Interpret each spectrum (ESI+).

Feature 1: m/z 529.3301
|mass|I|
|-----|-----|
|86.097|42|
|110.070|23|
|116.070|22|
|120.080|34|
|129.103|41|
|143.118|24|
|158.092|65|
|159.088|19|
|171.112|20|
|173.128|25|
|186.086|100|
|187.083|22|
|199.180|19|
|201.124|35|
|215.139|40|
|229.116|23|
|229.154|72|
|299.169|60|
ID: Tentative composition C24H45N6O7+. The call may need more than this one scan. (p = 0.60). Observed at 3.6 min.
Fragment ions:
m/z 86.097 C5H12N+
m/z 116.070 C5H10NO2+
m/z 120.080 C8H10N+
m/z 129.103 C6H13N2O+
m/z 143.118 C7H15N2O+
m/z 158.092 C6H12N3O2+
m/z 159.088 C5H11N4O2+
m/z 171.112 C8H15N2O2+
m/z 173.128 C8H17N2O2+
m/z 187.083 C6H11N4O3+
m/z 199.180 C11H23N2O+
m/z 201.124 C9H17N2O3+
m/z 215.139 C10H19N2O3+
m/z 229.154 C11H21N2O3+

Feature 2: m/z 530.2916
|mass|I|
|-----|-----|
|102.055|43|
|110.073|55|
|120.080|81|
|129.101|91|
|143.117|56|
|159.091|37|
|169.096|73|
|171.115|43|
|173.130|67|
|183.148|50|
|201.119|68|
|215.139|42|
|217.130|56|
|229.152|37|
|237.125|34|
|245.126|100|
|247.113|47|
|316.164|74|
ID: Tentative composition C22H40N7O8+. The call may need more than this one scan. (p = 0.70). Observed at 3.6 min.
Fragment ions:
m/z 102.055 C4H8NO2+
m/z 120.080 C8H10N+
m/z 143.117 C7H15N2O+
m/z 159.091 C10H11N2+
m/z 169.096 C8H13N2O2+
m/z 183.148 C10H19N2O+
m/z 215.139 C10H19N2O3+
m/z 237.125 C15H15N3+•

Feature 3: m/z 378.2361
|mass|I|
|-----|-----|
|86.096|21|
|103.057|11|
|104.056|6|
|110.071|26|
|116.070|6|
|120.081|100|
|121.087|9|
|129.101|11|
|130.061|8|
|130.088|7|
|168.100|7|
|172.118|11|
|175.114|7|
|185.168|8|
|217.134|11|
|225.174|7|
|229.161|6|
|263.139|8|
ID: Tentative composition C20H32N3O4+. (p = 0.54). Observed at 3.7 min.
Fragment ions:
m/z 86.096 C5H12N+
m/z 110.071 C5H8N3+
m/z 116.070 C5H10NO2+
m/z 120.081 C8H10N+
m/z 130.061 C4H8N3O2+
m/z 263.139 C14H19N2O3+

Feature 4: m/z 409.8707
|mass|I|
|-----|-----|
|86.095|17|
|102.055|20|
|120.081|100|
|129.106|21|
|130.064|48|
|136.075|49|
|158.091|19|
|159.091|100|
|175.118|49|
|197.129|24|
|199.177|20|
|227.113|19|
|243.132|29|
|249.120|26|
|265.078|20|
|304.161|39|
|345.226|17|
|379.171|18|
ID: By mass alone: 159.091 C10H11N2+, 136.075 C8H10NO+, 120.081 C8H10N+, 102.055 C4H8NO2+. Formula: undetermined. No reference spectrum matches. Observed at 3.7 min.

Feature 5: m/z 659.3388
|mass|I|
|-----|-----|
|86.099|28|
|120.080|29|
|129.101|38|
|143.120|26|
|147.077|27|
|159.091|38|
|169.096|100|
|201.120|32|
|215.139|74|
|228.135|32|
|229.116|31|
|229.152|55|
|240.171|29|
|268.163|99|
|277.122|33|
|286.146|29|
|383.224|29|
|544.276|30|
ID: C32H47N6O9+; most likely C32H46N6O9 as [M+H]+. No structure assigned. This scan alone may not settle the call. (p = 0.81). Observed at 3.7 min.
Fragment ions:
m/z 120.080 C8H10N+
m/z 159.091 C10H11N2+
m/z 169.096 C8H13N2O2+
m/z 215.139 C10H19N2O3+
m/z 228.135 C10H18N3O3+
m/z 229.116 C8H15N5O3+•
m/z 240.171 C12H22N3O2+
m/z 277.122 C19H17O2+
m/z 286.146 C20H18N2+•
m/z 383.224 C13H31N6O7+
m/z 544.276 C27H38N5O7+
Possible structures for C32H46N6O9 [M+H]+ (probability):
CC(NC(=O)C1CCCN1C(=O)C(Cc1ccccc1)NC(=O)C(N)CCC(=O)O)C(=O)NC(C(=O)N1CCCC1C(=O)O)C(C)C (in silico) (0.18)
something else (0.82)

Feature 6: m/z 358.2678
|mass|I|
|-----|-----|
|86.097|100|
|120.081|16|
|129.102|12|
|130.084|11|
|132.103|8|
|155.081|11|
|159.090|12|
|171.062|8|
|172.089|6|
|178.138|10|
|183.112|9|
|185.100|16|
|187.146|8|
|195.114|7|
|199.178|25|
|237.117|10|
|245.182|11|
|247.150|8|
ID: By mass alone: 129.102 C6H13N2O+, 120.081 C8H10N+, 86.097 C5H12N+. Formula: undetermined. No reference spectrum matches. Observed at 3.7 min.

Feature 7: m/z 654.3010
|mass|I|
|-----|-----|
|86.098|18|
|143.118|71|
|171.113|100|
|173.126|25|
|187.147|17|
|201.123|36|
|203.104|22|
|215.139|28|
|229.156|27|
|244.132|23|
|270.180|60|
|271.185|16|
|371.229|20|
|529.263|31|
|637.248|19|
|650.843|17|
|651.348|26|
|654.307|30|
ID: By mass alone: 171.113 C8H15N2O2+. Formula: undetermined. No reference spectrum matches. Observed at 3.7 min.

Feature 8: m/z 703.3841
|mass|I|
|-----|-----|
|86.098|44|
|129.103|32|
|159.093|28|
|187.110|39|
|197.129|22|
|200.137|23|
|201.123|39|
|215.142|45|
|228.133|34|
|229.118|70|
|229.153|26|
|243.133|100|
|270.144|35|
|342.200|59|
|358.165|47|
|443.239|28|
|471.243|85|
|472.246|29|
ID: Formula: undetermined. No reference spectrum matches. Observed at 3.7 min.

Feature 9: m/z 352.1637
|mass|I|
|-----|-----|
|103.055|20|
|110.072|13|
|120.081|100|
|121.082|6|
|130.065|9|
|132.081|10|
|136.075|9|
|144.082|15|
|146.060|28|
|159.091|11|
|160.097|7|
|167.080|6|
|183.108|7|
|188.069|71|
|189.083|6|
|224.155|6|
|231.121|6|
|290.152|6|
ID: [M+H]+ of C20H21N3O3; a weak lead is Trp-Phe, NC(Cc1c[nH]c2ccccc12)C(=O)NC(Cc1ccccc1)C(=O)O or something close to it. This scan alone may not settle the call. (p = 0.56). Observed at 3.7 min.
Fragment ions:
m/z 110.072 C5H8N3+
m/z 120.081 C8H10N+
m/z 130.065 C9H8N+
m/z 132.081 C9H10N+
m/z 136.075 C8H10NO+
m/z 146.060 C9H8NO+
m/z 159.091 C10H11N2+
m/z 160.097 C7H14NO3+
Possible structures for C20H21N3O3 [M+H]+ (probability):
Trp-Phe, NC(Cc1c[nH]c2ccccc12)C(=O)NC(Cc1ccccc1)C(=O)O (0.20)
something else (0.80)

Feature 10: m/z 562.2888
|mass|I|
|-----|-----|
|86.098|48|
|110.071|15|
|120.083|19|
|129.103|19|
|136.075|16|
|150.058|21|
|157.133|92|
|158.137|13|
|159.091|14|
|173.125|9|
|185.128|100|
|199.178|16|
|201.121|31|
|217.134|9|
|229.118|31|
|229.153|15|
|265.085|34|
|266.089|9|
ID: By mass alone: 159.091 C10H11N2+, 157.133 C8H17N2O+, 110.071 C5H8N3+. Formula: undetermined. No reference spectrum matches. Observed at 3.7 min.

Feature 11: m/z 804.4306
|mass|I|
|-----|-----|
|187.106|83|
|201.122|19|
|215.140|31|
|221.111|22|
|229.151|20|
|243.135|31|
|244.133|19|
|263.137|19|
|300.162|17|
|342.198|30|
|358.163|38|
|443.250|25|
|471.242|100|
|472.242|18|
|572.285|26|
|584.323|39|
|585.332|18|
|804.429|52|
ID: Formula: undetermined. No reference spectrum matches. Observed at 3.7 min.

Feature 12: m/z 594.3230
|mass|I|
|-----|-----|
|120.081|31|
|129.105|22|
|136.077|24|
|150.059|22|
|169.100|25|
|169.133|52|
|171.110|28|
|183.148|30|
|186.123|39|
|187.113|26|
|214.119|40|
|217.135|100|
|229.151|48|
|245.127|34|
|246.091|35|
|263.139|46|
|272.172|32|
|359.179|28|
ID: By mass alone: 169.100 C13H13+. Formula: undetermined. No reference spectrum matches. Observed at 3.7 min.

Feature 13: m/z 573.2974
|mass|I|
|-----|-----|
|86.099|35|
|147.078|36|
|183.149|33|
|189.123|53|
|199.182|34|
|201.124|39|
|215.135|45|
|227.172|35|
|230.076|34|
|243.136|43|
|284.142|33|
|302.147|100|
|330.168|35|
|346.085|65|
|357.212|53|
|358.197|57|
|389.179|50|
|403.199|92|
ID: Formula: undetermined. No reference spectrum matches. Observed at 3.7 min.

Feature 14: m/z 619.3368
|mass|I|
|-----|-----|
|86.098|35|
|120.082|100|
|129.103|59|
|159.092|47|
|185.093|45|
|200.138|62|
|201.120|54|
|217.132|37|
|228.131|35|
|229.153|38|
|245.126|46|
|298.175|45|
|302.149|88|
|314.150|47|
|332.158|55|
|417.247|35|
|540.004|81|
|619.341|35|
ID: By mass alone: 159.092 C10H11N2+. Formula: undetermined. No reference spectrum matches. Observed at 3.8 min.

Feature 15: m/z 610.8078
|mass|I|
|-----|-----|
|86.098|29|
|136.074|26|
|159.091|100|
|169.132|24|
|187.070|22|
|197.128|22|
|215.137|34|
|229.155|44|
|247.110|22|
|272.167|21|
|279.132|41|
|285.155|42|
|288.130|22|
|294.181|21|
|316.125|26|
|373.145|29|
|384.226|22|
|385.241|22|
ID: By mass alone: 159.091 C10H11N2+. Formula: undetermined. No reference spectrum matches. Observed at 3.8 min.

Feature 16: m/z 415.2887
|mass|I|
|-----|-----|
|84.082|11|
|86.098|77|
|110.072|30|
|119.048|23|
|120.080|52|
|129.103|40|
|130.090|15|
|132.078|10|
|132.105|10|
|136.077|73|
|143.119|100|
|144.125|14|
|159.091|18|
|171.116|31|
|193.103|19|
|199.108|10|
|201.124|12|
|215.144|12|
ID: Tentative composition C20H39N4O5+. This scan alone may not settle the call. (p = 0.54). Observed at 3.8 min.
Fragment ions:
m/z 110.072 C5H8N3+
m/z 119.048 C8H7O+
m/z 120.080 C8H10N+
m/z 129.103 C6H13N2O+
m/z 143.119 C7H15N2O+
m/z 159.091 C10H11N2+
m/z 171.116 C13H15+
m/z 199.108 C9H15N2O3+
m/z 215.144 C15H19O+

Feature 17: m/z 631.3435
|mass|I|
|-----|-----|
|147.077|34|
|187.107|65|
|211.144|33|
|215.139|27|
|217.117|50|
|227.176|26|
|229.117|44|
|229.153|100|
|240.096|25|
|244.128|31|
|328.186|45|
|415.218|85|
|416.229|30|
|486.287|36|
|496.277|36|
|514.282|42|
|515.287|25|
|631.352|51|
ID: By mass alone: 147.077 C5H11N2O3+. Formula: undetermined. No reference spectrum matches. Observed at 3.8 min.

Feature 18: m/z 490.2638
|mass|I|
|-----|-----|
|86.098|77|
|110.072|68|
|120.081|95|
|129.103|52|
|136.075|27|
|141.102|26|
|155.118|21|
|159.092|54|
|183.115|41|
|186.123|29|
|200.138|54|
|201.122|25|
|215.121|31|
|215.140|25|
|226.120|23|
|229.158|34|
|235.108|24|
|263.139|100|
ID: Tentative composition C24H36N5O6+. (p = 0.56). Observed at 3.8 min.
Fragment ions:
m/z 110.072 C5H8N3+
m/z 120.081 C8H10N+
m/z 136.075 C8H10NO+
m/z 141.102 C7H13N2O+
m/z 155.118 C8H15N2O+
m/z 159.092 C10H11N2+
m/z 186.123 C8H16N3O2+
m/z 215.140 C13H17N3+•
m/z 226.120 C12H18O4+•
m/z 229.158 C16H21O+
m/z 235.108 C12H15N2O3+
m/z 263.139 C14H19N2O3+

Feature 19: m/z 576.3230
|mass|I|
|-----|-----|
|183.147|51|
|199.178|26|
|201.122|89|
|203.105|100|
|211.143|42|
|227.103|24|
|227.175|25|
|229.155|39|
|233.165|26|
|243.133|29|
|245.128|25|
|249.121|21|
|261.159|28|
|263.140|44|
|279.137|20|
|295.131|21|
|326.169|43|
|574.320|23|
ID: Formula: undetermined. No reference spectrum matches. Observed at 3.8 min.

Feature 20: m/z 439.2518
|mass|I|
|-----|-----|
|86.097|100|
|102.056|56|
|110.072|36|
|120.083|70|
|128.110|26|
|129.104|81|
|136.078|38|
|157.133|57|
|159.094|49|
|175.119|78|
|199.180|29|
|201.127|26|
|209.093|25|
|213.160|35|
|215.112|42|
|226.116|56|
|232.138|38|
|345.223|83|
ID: By mass alone: 157.133 C8H17N2O+. Formula: undetermined. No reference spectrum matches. Observed at 3.8 min.

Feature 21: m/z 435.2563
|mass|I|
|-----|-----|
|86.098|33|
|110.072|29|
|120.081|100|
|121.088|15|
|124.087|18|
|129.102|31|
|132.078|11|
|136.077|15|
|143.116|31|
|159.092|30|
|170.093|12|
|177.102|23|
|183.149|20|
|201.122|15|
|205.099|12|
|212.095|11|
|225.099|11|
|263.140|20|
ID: By mass alone: 159.092 C10H11N2+, 129.102 C6H13N2O+, 124.087 C6H10N3+. Formula: undetermined. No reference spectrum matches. Observed at 3.8 min.

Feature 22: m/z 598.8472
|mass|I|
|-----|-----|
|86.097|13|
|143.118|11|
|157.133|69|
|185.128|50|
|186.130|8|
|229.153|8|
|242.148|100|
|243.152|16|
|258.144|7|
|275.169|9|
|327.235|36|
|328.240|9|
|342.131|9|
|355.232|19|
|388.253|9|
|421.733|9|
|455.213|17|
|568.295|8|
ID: By mass alone: 143.118 C7H15N2O+. Formula: undetermined. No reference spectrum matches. Observed at 3.8 min.

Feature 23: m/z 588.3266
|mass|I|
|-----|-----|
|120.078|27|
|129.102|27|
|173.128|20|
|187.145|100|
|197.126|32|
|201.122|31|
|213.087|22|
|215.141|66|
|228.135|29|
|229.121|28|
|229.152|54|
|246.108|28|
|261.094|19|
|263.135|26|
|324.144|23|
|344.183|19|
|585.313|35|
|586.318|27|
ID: By mass alone: 129.102 C6H13N2O+. Formula: undetermined. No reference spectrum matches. Observed at 3.9 min.

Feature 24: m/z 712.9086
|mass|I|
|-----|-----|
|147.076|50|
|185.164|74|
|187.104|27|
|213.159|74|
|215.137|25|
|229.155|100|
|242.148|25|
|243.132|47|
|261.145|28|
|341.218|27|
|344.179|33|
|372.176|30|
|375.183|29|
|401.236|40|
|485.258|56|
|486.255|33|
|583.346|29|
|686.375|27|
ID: By mass alone: 147.076 C5H11N2O3+. Formula: undetermined. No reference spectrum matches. Observed at 3.9 min.

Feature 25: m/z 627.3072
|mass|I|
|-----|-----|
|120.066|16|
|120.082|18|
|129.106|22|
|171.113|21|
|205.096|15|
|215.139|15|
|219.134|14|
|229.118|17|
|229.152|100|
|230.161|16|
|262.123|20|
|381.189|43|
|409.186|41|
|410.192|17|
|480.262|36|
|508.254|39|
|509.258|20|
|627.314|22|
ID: By mass alone: 171.113 C8H15N2O2+, 120.066 C4H10NO3+. Formula: undetermined. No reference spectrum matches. Observed at 3.9 min.

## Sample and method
Sample origin: Mus musculus
Acquired on: maXis 4G
Study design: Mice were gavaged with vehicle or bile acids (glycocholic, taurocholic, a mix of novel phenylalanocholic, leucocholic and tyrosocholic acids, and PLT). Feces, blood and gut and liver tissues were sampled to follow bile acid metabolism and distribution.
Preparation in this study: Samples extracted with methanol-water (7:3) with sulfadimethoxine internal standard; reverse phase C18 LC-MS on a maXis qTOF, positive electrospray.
Material: duodenum
Treatment: glycocholic acid gavage
Extract: methanol-water (7:3)
Study: Bile acids gavage experiment
Accession: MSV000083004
